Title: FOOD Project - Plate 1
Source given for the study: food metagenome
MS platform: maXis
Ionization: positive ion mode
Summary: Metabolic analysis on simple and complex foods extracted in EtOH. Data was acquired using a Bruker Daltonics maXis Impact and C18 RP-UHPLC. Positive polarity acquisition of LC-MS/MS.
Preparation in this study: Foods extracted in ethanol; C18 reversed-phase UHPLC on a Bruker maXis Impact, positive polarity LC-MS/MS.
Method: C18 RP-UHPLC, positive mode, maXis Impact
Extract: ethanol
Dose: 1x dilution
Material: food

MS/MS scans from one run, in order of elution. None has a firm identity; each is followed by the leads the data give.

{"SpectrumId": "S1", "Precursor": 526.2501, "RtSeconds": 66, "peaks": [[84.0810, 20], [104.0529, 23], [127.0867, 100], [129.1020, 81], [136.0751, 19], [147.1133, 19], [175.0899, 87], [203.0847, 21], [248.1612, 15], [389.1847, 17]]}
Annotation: By mass alone: 147.1133 C6H15N2O2+, 129.1020 C6H13N2O+, 127.0867 C6H11N2O+, 84.0810 C5H10N+. Often a marker: 84.0810 (lysine or pipecolate immonium); isomers are possible. No formula scored well. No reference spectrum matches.

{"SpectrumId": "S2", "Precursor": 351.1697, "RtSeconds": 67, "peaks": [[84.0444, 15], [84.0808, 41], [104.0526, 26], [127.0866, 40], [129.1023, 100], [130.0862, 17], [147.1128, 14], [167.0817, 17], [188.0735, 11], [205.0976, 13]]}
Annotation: By mass alone: 167.0817 C8H11N2O2+, 147.1128 C6H15N2O2+, 130.0862 C6H12NO2+, 129.1023 C6H13N2O+, 127.0866 C6H11N2O+, 84.0808 C5H10N+, 84.0444 C4H6NO+. Often a marker: 84.0808 (lysine or pipecolate immonium); isomers are possible. Formula candidates: C13H27N4O5S+ 0.12. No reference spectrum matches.

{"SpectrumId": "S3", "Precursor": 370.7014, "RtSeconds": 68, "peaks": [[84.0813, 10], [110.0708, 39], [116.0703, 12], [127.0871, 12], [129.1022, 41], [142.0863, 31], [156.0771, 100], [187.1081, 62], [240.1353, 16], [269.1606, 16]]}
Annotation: By mass alone: 156.0771 C6H10N3O2+, 142.0863 C7H12NO2+, 129.1022 C6H13N2O+, 127.0871 C6H11N2O+, 116.0703 C5H10NO2+, 110.0708 C5H8N3+, 84.0813 C5H10N+. Often a marker: 110.0708 (histidine immonium); isomers are possible. No formula scored well. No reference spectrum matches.

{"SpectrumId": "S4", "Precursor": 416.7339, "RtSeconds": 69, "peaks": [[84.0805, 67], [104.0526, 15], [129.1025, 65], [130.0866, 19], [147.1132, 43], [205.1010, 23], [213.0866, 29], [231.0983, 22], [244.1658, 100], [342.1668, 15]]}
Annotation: By mass alone: 147.1132 C6H15N2O2+, 130.0866 C6H12NO2+, 129.1025 C6H13N2O+, 84.0805 C5H10N+. Often a marker: 84.0805 (lysine or pipecolate immonium); isomers are possible. No formula scored well. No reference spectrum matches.

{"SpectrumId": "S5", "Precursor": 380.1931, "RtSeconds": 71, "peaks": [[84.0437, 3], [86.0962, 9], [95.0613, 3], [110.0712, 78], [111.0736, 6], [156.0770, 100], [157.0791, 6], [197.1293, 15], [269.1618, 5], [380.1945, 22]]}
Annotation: Best ion formula, uncertain: C17H26N5O5+. Estimated probability 0.84.
Assigned peaks: m/z 86.0962 C5H12N+; m/z 110.0712 C5H8N3+; m/z 156.0770 C6H10N3O2+; m/z 197.1293 C10H17N2O2+; m/z 269.1618 C12H21N4O3+; m/z 380.1945 C17H26N5O5+ precursor

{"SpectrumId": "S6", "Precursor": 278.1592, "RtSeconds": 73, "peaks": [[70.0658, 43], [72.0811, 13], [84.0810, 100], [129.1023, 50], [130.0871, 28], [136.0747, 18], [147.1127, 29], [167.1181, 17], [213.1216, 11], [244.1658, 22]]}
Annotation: By mass alone: 167.1181 C9H15N2O+, 147.1127 C6H15N2O2+, 129.1023 C6H13N2O+, 84.0810 C5H10N+, 72.0811 C4H10N+, 70.0658 C4H8N+. Often a marker: 84.0810 (lysine or pipecolate immonium), 70.0658 (proline immonium); isomers are possible. No formula scored well. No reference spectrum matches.

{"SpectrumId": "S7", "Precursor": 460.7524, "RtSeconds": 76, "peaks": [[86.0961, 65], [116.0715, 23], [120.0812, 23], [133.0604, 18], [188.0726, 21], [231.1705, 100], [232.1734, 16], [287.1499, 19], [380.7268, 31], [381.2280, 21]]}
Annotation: By mass alone: 120.0812 C8H10N+, 86.0961 C5H12N+. Often a marker: 120.0812 (phenylalanine immonium), 86.0961 (leucine or isoleucine immonium); isomers are possible. No formula scored well. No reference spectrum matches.

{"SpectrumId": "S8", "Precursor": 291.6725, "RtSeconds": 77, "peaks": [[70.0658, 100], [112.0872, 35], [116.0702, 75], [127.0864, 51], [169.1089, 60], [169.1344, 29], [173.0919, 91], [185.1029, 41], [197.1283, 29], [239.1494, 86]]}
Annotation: No formula scored well. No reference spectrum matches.

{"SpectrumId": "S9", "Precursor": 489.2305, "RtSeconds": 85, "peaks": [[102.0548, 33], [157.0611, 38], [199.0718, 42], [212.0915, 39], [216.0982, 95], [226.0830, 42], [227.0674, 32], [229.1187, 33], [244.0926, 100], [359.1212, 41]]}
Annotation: [M+H]+ of C19H32N6O9; a weak lead is CCC(C)C(NC(=O)C(CC(N)=O)NC(=O)C(CCC(=O)O)NC(=O)C(N)CC(N)=O)C(=O)O or something close to it. Estimated probability 0.52.
Chance of each structure for C19H32N6O9 [M+H]+: 0.25 CCC(C)C(NC(=O)C(CC(N)=O)NC(=O)C(CCC(=O)O)NC(=O)C(N)CC(N)=O)C(=O)O; 0.08 CC(C)CC(NC(=O)C(CC(N)=O)NC(=O)C(CCC(=O)O)NC(=O)C(N)CC(N)=O)C(=O)O (in silico); 0.67 other
Assigned peaks: m/z 102.0548 C4H8NO2+; m/z 157.0611 C6H9N2O3+; m/z 199.0718 C8H11N2O4+; m/z 212.0915 C10H14NO4+; m/z 216.0982 C8H14N3O4+; m/z 226.0830 C9H12N3O4+; m/z 227.0674 C10H7N6O+; m/z 229.1187 C10H17N2O4+; m/z 244.0926 C9H14N3O5+

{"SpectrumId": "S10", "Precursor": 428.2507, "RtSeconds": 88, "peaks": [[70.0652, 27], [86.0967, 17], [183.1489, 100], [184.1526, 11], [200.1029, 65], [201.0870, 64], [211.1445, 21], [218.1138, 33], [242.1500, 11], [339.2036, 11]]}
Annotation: [M+H]+ of C19H33N5O6; a weak lead is CC(C)CC(NC(=O)C1CCCN1)C(=O)NC(CCC(N)=O)C(=O)NC(C)C(=O)O or something close to it. Class: Polypeptides. Estimated probability 0.53.
Chance of each structure for C19H33N5O6 [M+H]+: 0.32 CC(C)CC(NC(=O)C1CCCN1)C(=O)NC(CCC(N)=O)C(=O)NC(C)C(=O)O; 0.25 CCC(C)C(NC(=O)C1CCCN1)C(=O)NC(CCC(N)=O)C(=O)NC(C)C(=O)O; 0.43 other
Assigned peaks: m/z 70.0652 C4H8N+; m/z 86.0967 C5H12N+; m/z 183.1489 C10H19N2O+; m/z 200.1029 C8H14N3O3+; m/z 201.0870 C8H13N2O4+; m/z 211.1445 C11H19N2O2+; m/z 218.1138 C8H16N3O4+; m/z 242.1500 C11H20N3O3+; m/z 339.2036 C16H27N4O4+ loss of C3H7NO2

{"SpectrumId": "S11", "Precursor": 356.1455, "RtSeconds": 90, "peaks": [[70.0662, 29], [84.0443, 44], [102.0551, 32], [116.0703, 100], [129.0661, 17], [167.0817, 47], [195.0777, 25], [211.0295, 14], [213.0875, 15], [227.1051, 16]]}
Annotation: C15H22N3O7+; most likely C15H21N3O7 as [M+H]+. No structure assigned. Estimated probability 0.70.
Chance of each structure: 0.18 Glu-Glu-Pro, NC(CCC(=O)O)C(=O)NC(CCC(=O)O)C(=O)N1CCCC1C(=O)O as [M+H-H2O]+; 0.13 O=C(O)CCC(NC(=O)C1CCC(=O)N1)C(=O)N1CCCC1C(=O)O as [M+H]+ (in silico); 0.69 other
Assigned peaks: m/z 84.0443 C4H6NO+; m/z 102.0551 C4H8NO2+; m/z 116.0703 C5H10NO2+; m/z 129.0661 C5H9N2O2+; m/z 167.0817 C8H11N2O2+; m/z 213.0875 C9H13N2O4+; m/z 227.1051 C13H13N3O+•

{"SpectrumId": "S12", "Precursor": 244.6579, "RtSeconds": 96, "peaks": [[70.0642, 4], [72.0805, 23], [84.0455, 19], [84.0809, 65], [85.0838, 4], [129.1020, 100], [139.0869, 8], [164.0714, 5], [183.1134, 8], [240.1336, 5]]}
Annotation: No formula scored well. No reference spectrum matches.

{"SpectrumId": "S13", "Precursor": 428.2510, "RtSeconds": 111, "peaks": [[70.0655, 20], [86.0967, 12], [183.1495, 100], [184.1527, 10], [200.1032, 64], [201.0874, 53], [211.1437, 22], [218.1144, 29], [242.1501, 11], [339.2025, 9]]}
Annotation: [M+H]+ of C19H33N5O6; a weak lead is CC(C)CC(NC(=O)C1CCCN1)C(=O)NC(CCC(N)=O)C(=O)NC(C)C(=O)O or something close to it. Class: Polypeptides. Estimated probability 0.53.
Chance of each structure for C19H33N5O6 [M+H]+: 0.32 CC(C)CC(NC(=O)C1CCCN1)C(=O)NC(CCC(N)=O)C(=O)NC(C)C(=O)O; 0.25 CCC(C)C(NC(=O)C1CCCN1)C(=O)NC(CCC(N)=O)C(=O)NC(C)C(=O)O; 0.43 other
Assigned peaks: m/z 70.0655 C4H8N+; m/z 86.0967 C5H12N+; m/z 183.1495 C10H19N2O+; m/z 200.1032 C8H14N3O3+; m/z 201.0874 C8H13N2O4+; m/z 211.1437 C11H19N2O2+; m/z 218.1144 C8H16N3O4+; m/z 242.1501 C11H20N3O3+; m/z 339.2025 C16H27N4O4+ loss of C3H7NO2

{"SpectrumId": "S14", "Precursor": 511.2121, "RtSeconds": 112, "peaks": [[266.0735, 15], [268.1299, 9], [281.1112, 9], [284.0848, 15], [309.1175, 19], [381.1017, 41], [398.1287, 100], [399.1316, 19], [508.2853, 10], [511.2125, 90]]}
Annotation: [M+Na]+ of C19H32N6O9; a weak lead is CCC(C)C(NC(=O)C(CC(N)=O)NC(=O)C(CCC(=O)O)NC(=O)C(N)CC(N)=O)C(=O)O or something close to it. This ion alone may not settle the call. Estimated probability 0.51.
Assigned peaks: m/z 266.0735 C6H12N5O7+; m/z 381.1017 C13H18N4NaO8+; m/z 398.1287 C13H21N5NaO8+; m/z 511.2125 C19H32N6NaO9+ precursor

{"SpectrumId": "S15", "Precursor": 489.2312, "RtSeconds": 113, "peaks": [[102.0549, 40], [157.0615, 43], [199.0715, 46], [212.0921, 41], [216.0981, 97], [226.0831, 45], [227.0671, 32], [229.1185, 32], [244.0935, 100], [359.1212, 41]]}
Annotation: [M+H]+ of C19H32N6O9; a weak lead is CCC(C)C(NC(=O)C(CC(N)=O)NC(=O)C(CCC(=O)O)NC(=O)C(N)CC(N)=O)C(=O)O or something close to it. Estimated probability 0.52.
Chance of each structure for C19H32N6O9 [M+H]+: 0.25 CCC(C)C(NC(=O)C(CC(N)=O)NC(=O)C(CCC(=O)O)NC(=O)C(N)CC(N)=O)C(=O)O; 0.08 CC(C)CC(NC(=O)C(CC(N)=O)NC(=O)C(CCC(=O)O)NC(=O)C(N)CC(N)=O)C(=O)O (in silico); 0.67 other
Assigned peaks: m/z 102.0549 C4H8NO2+; m/z 157.0615 C6H9N2O3+; m/z 199.0715 C8H11N2O4+; m/z 212.0921 C10H14NO4+; m/z 216.0981 C8H14N3O4+; m/z 226.0831 C9H12N3O4+; m/z 229.1185 C10H17N2O4+; m/z 244.0935 C9H14N3O5+

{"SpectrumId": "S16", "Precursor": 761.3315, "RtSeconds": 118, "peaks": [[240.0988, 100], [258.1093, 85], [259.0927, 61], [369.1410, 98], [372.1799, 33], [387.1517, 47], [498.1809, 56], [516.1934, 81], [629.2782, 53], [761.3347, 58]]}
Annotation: No formula scored well. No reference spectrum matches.

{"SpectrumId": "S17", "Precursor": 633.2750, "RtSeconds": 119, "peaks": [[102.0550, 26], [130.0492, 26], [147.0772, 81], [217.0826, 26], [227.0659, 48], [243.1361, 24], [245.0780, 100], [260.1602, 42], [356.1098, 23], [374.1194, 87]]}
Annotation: By mass alone: 102.0550 C4H8NO2+. No formula scored well. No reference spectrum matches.

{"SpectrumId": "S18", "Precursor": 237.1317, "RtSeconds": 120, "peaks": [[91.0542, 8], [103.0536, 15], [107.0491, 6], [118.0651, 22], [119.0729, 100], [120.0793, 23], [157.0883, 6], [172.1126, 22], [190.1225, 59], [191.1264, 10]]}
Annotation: Composition C13H18NO3+; not identified further. Class: Carboxylic acids and derivatives. What was isolated is the M+1 isotope of that ion. Estimated probability 0.93.

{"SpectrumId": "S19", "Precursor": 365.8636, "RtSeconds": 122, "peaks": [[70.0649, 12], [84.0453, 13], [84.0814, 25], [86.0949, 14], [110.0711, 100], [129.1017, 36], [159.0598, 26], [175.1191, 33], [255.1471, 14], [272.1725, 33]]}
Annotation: By mass alone: 110.0711 C5H8N3+, 84.0814 C5H10N+, 70.0649 C4H8N+. Often a marker: 110.0711 (histidine immonium), 84.0814 (lysine or pipecolate immonium); isomers are possible. No formula scored well. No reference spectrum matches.

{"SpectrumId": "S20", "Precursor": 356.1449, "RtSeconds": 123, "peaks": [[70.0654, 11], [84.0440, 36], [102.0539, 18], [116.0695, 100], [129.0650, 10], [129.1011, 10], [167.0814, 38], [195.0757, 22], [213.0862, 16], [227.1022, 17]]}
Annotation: Composition C15H22N3O7+; not identified further. Estimated probability 0.99.
Chance of each structure: 0.19 Glu-Glu-Pro, NC(CCC(=O)O)C(=O)NC(CCC(=O)O)C(=O)N1CCCC1C(=O)O as [M+H-H2O]+; 0.15 O=C(O)CCC(NC(=O)C1CCC(=O)N1)C(=O)N1CCCC1C(=O)O as [M+H]+ (in silico); 0.66 other
Assigned peaks: m/z 70.0654 C4H8N+; m/z 84.0440 C4H6NO+; m/z 129.0650 C5H9N2O2+; m/z 167.0814 C8H11N2O2+; m/z 195.0757 C9H11N2O3+; m/z 213.0862 C9H13N2O4+; m/z 227.1022 C10H15N2O4+

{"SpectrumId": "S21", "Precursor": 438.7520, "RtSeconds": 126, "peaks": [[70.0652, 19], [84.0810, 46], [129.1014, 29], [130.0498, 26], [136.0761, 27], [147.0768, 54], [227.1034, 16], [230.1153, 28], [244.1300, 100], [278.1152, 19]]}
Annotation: By mass alone: 147.0768 C5H11N2O3+, 136.0761 C8H10NO+, 130.0498 C5H8NO3+, 84.0810 C5H10N+, 70.0652 C4H8N+. Often a marker: 136.0761 (tyrosine immonium), 84.0810 (lysine or pipecolate immonium), 70.0652 (proline immonium); isomers are possible. No formula scored well. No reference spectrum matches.

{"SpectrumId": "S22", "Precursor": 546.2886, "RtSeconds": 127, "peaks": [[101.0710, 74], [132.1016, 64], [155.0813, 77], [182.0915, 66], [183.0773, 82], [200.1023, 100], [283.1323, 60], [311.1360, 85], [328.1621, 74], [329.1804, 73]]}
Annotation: Best ion formula, uncertain: C22H40N7O9+. Estimated probability 0.54.
Assigned peaks: m/z 101.0710 C4H9N2O+; m/z 132.1016 C6H14NO2+; m/z 155.0813 C7H11N2O2+; m/z 183.0773 C8H11N2O3+; m/z 200.1023 C8H14N3O3+; m/z 311.1360 C13H19N4O5+; m/z 328.1621 C13H22N5O5+; m/z 329.1804 C13H29O9+

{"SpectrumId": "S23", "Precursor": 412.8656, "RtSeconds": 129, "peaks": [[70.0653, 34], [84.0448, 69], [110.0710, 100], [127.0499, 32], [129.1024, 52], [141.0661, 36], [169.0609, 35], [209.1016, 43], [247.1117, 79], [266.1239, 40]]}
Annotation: By mass alone: 169.0609 C7H9N2O3+, 141.0661 C6H9N2O2+, 129.1024 C6H13N2O+, 127.0499 C5H7N2O2+, 110.0710 C5H8N3+, 84.0448 C4H6NO+, 70.0653 C4H8N+. Often a marker: 110.0710 (histidine immonium), 84.0448 (glutamate or glutamine fragment), 70.0653 (proline immonium); isomers are possible. No formula scored well. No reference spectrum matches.

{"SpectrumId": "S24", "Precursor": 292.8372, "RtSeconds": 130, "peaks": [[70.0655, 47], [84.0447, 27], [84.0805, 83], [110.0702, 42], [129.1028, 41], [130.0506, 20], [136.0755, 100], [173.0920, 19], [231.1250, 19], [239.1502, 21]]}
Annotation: By mass alone: 84.0805 C5H10N+, 84.0447 C4H6NO+, 70.0655 C4H8N+. Often a marker: 84.0805 (lysine or pipecolate immonium), 84.0447 (glutamate or glutamine fragment), 70.0655 (proline immonium); isomers are possible. No formula scored well. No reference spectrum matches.

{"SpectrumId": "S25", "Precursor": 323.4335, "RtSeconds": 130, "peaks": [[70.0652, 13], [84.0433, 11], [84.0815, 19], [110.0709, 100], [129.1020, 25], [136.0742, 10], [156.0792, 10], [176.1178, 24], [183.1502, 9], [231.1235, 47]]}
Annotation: By mass alone: 110.0709 C5H8N3+, 84.0815 C5H10N+, 70.0652 C4H8N+. Often a marker: 110.0709 (histidine immonium), 84.0815 (lysine or pipecolate immonium); isomers are possible. No formula scored well. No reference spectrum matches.

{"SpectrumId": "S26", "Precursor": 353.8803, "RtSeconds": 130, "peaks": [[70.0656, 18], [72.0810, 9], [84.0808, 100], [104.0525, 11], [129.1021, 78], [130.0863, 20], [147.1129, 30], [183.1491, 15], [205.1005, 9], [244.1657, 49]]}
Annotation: By mass alone: 147.1129 C6H15N2O2+, 130.0863 C6H12NO2+, 129.1021 C6H13N2O+, 84.0808 C5H10N+, 72.0810 C4H10N+, 70.0656 C4H8N+. Often a marker: 84.0808 (lysine or pipecolate immonium), 70.0656 (proline immonium); isomers are possible. No formula scored well. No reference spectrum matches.

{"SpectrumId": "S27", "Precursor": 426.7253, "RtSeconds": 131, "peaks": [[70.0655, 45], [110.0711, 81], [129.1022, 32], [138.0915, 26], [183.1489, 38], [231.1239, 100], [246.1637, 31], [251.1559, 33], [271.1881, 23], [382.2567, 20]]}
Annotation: By mass alone: 138.0915 C8H12NO+, 129.1022 C6H13N2O+, 110.0711 C5H8N3+, 70.0655 C4H8N+. Often a marker: 110.0711 (histidine immonium), 70.0655 (proline immonium); isomers are possible. No formula scored well. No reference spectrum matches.

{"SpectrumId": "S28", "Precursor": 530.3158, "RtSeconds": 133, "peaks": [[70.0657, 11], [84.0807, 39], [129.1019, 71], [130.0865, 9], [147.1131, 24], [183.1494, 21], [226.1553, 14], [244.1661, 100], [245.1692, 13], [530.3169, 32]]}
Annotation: By mass alone: 147.1131 C6H15N2O2+, 130.0865 C6H12NO2+, 84.0807 C5H10N+, 70.0657 C4H8N+. Often a marker: 84.0807 (lysine or pipecolate immonium); isomers are possible. No formula scored well. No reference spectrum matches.

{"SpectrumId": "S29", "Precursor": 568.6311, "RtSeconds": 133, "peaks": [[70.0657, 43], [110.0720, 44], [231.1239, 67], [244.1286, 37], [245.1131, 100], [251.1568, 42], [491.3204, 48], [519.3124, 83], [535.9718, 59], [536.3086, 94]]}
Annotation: By mass alone: 70.0657 C4H8N+. Often a marker: 70.0657 (proline immonium); isomers are possible. No formula scored well. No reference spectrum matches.

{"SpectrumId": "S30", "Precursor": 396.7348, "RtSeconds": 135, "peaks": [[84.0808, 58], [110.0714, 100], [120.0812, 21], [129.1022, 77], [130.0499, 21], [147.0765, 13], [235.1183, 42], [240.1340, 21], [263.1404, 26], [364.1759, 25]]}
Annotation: By mass alone: 147.0765 C5H11N2O3+, 130.0499 C5H8NO3+, 129.1022 C6H13N2O+, 120.0812 C8H10N+, 110.0714 C5H8N3+, 84.0808 C5H10N+. Often a marker: 120.0812 (phenylalanine immonium), 110.0714 (histidine immonium), 84.0808 (lysine or pipecolate immonium); isomers are possible. No formula scored well. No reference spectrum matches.

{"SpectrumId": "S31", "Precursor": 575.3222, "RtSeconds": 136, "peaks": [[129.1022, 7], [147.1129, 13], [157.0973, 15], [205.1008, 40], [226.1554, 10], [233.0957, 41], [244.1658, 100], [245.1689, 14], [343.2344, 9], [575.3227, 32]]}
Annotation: By mass alone: 157.0973 C7H13N2O2+, 147.1129 C6H15N2O2+, 129.1022 C6H13N2O+. No formula scored well. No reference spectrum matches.

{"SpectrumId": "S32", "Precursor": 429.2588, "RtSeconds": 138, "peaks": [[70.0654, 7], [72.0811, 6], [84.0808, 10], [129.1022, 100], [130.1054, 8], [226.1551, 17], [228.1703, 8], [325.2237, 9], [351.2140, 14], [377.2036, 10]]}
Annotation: By mass alone: 129.1022 C6H13N2O+, 84.0808 C5H10N+, 72.0811 C4H10N+, 70.0654 C4H8N+. No formula scored well. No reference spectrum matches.

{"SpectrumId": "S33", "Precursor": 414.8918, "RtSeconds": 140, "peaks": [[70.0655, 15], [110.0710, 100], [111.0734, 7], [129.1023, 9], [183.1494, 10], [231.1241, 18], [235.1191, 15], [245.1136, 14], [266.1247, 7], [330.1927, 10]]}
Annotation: By mass alone: 129.1023 C6H13N2O+, 110.0710 C5H8N3+, 70.0655 C4H8N+. Often a marker: 110.0710 (histidine immonium), 70.0655 (proline immonium); isomers are possible. No formula scored well. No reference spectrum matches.

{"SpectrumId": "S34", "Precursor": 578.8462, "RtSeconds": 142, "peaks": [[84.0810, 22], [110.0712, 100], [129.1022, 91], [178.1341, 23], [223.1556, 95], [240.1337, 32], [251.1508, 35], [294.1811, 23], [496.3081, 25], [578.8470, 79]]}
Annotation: By mass alone: 129.1022 C6H13N2O+, 110.0712 C5H8N3+, 84.0810 C5H10N+. Often a marker: 110.0712 (histidine immonium), 84.0810 (lysine or pipecolate immonium); isomers are possible. No formula scored well. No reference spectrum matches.
